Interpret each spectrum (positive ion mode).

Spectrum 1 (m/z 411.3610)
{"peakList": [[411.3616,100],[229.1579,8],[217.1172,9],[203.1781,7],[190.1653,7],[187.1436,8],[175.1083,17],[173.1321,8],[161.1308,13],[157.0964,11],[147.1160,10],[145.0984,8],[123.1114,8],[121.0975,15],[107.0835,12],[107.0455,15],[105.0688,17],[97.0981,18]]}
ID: Tentative composition C29H47O+. Eluted at 9.2 min.

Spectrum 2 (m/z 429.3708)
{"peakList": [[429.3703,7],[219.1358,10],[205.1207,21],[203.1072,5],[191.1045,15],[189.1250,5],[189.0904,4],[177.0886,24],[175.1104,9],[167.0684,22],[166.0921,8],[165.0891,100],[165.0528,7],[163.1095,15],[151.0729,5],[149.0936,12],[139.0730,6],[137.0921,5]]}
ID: Tentative composition C29H49O2+. A better scan would help confirm this. Much of the strong signal is not assigned to this ion. Eluted at 9.2 min.

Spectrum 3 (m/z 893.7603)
{"peakList": [[593.2661,7],[592.2653,4],[431.3784,5],[430.3755,24],[429.3717,100,"C29H49O2+"],[219.1353,5],[205.1208,5],[191.1032,3],[177.0870,3],[166.0910,3],[165.0883,36],[163.1091,7]]}
ID: Tentative composition C58H101O6+. A better scan would help confirm this. Estimated probability 0.81. Eluted at 9.1 min.

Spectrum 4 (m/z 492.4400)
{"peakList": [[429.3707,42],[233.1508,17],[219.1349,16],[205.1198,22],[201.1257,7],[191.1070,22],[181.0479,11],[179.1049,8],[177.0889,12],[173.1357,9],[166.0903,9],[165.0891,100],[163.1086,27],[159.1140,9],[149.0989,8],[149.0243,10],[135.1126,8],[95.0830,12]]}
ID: Tentative composition C31H58NO3+. Much of the strong signal is not assigned to this ion. Eluted at 9.1 min.

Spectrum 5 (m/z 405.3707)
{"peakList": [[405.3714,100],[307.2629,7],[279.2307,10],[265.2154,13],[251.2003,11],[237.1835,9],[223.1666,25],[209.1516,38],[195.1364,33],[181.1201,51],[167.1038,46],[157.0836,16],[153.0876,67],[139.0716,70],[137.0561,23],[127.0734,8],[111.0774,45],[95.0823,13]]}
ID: Tentative composition C27H49O2+. A better scan would help confirm this. Much of the strong signal is not assigned to this ion. Eluted at 9.3 min.

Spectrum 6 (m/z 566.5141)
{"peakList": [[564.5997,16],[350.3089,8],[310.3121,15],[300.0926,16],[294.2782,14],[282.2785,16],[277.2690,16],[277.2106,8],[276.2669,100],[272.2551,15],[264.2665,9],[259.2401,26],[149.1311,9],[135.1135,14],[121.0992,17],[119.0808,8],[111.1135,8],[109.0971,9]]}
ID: Composition C35H68NO4+; not identified further. Eluted at 9.4 min.

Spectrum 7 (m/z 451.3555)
{"peakList": [[451.3520,13,"C29H48NaO2+ (precursor)"],[433.3408,10],[241.1170,10],[228.1040,11],[227.1043,28,"C13H16NaO2+"],[225.0865,14],[213.0880,13,"C12H14NaO2+"],[211.1132,18],[209.0927,13,"C13H14NaO+"],[199.0719,40,"C11H12NaO2+"],[197.0951,24],[188.0747,25],[187.0728,100,"C10H12NaO2+"],[187.0343,53],[171.0774,12,"C10H12NaO+"],[159.0775,9,"C9H12NaO+"],[157.0621,9,"C9H10NaO+"],[145.0973,9]]}
ID: Tentative composition C29H48NaO2+. Another ion of the same compound would help confirm this. Estimated probability 0.68. Eluted at 9.1 min.

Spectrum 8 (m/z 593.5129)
{"peakList": [[576.5031,6],[575.5048,12,"C37H67O4+ loss of H2O"],[533.2584,5],[338.2766,14],[337.2720,51,"C21H37O3+"],[314.2750,23],[313.2722,100,"C19H37O3+"],[263.2353,18],[257.2459,5,"C16H33O2+"],[245.2254,7,"C18H29+"],[239.2332,8],[165.1647,5],[161.1300,5],[147.1152,4],[121.0970,5],[119.0827,5],[109.0989,11],[95.0830,7]]}
ID: Tentative composition C37H69O5+. Eluted at 9.2 min.

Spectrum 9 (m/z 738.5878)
{"peakList": [[738.5911,4,"C43H80NO8+ (precursor)"],[597.4841,5],[560.5307,6],[558.5237,11,"C37H68NO2+"],[397.3432,8],[396.3438,8],[300.2860,20],[294.2748,5],[277.2691,24],[276.2681,100,"C19H34N+"],[259.2383,10],[187.1461,4],[185.1295,6],[149.1318,4,"C11H17+"],[147.1178,5],[121.0959,6],[97.1000,5],[95.0840,7]]}
ID: Probably HexCer 37:3;O2, C43H79NO8, as [M+H]+. A better scan would help confirm this. Estimated probability 0.70. Eluted at 9.3 min.

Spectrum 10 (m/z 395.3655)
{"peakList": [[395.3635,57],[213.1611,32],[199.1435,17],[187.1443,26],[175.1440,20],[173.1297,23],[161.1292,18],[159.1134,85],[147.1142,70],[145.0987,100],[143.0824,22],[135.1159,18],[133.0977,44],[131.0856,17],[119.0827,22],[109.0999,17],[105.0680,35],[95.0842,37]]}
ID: By mass alone: 135.1159 C10H15+, 131.0856 C10H11+. Formula: undetermined. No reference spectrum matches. Eluted at 9.3 min.

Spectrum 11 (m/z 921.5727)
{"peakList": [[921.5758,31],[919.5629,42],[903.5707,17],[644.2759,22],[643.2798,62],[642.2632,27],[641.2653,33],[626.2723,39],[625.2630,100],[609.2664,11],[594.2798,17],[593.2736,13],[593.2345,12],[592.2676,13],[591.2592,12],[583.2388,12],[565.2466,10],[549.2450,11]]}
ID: Tentative composition C55H77N4O8+. Another ion of the same compound would help confirm this. Eluted at 9.4 min.

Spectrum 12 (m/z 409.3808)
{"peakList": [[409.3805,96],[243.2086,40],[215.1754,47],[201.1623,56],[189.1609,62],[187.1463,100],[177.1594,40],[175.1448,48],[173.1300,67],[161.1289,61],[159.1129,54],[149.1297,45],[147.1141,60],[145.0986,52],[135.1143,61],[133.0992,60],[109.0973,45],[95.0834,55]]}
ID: Tentative composition C30H49+. A better scan would help confirm this. Much of the strong signal is not assigned to this ion. Eluted at 9.2 min.

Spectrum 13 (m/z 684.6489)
{"peakList": [[667.6400,16],[666.6385,39,"C42H84NO4+ loss of H2O"],[649.6270,7],[648.6269,15,"C42H82NO3+ loss of 2 H2O"],[425.3440,9],[384.3811,7],[377.1363,7],[301.2903,14],[300.2883,55,"C18H38NO2+"],[283.2810,23],[282.2776,100,"C18H36NO+"],[270.2773,8],[266.2537,6],[265.2529,29,"C18H33O+"],[264.2676,62,"C18H34N+"],[252.2665,11],[203.1072,7],[181.1201,6]]}
ID: Tentatively the lipid Cer 42:0;O4 (C42H85NO5, [M+H]+). Estimated probability 0.52. Eluted at 9.3 min.

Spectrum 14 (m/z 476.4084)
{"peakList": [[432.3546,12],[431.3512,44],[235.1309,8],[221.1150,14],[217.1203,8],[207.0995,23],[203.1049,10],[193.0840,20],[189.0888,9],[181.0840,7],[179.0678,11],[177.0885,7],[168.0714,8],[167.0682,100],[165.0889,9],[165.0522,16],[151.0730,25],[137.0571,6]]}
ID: Tentative composition C30H54NO3+. A better scan would help confirm this. Much of the strong signal is not assigned to this ion. Eluted at 9.2 min.

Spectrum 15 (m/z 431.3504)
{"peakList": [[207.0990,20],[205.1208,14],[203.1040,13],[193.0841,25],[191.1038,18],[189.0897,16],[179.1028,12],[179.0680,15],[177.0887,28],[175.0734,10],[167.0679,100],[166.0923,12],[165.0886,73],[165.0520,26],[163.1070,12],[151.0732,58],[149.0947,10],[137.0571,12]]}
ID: Tentative composition C28H47O3+. A better scan would help confirm this. Much of the strong signal is not assigned to this ion. Eluted at 9.2 min.

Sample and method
Species: Atta texana
MS platform: maXis
Setting: fungus garden layer A
Material: fungus garden
Extract: dichloromethane-methanol (2:1)
Method: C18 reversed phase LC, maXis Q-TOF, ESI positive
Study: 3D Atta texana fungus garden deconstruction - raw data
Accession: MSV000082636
